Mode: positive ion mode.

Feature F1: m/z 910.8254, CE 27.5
67.0550 48 C5H7+
69.0706 45 C5H9+
71.0863 29 C5H11+
81.0706 74 C6H9+
83.0862 58 C6H11+
95.0861 87 C7H11+
97.1017 48 C7H13+
109.1017 52 C8H13+
121.1016 42
135.1171 36
339.2898 100
578.5234 39
600.5052 51
606.5548 45
625.5198 58
628.5366 51
632.5704 42
654.5524 52
Identity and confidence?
Ion formula probably C59H108NO5+. Another ion of the same compound would help confirm this. The spectrum may be mixed. Observed at 1348 s.

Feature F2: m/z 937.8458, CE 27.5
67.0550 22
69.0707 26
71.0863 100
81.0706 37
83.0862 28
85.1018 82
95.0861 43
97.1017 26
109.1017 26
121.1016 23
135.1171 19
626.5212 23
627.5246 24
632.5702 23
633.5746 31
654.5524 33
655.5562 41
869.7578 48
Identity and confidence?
Small ions: 109.1017 C8H13+, 97.1017 C7H13+, 95.0861 C7H11+, 85.1018 C6H13+, 83.0862 C6H11+, 81.0706 C6H9+, 71.0863 C5H11+, 69.0707 C5H9+, 67.0550 C5H7+. The spectrum may be mixed. Observed at 1348 s.

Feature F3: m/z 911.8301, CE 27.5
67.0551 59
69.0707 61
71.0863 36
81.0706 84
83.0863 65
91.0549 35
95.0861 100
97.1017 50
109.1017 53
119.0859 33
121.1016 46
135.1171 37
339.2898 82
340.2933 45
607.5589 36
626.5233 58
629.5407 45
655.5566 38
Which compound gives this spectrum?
Small ions: 119.0859 C9H11+, 109.1017 C8H13+, 97.1017 C7H13+, 95.0861 C7H11+, 91.0549 C7H7+, 83.0863 C6H11+, 81.0706 C6H9+, 71.0863 C5H11+, 69.0707 C5H9+, 67.0551 C5H7+. Commonly read as 91.0549 (benzyl or tropylium), though other structures fit. The spectrum may be mixed. Observed at 1350 s.

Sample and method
Sample origin: Homo sapiens
MS platform: Thermo Q Exactive Orbitrap
Extract: hexane phase (neutral lipids)
Clinical group: healthy
Material: adipose tissue
Run details: sample source: Abdominal WAT; chromatography: Reversed phase; Thermo Accucore C18 (150 x 2.1mm,2.6um); extraction phase: HEX
Title: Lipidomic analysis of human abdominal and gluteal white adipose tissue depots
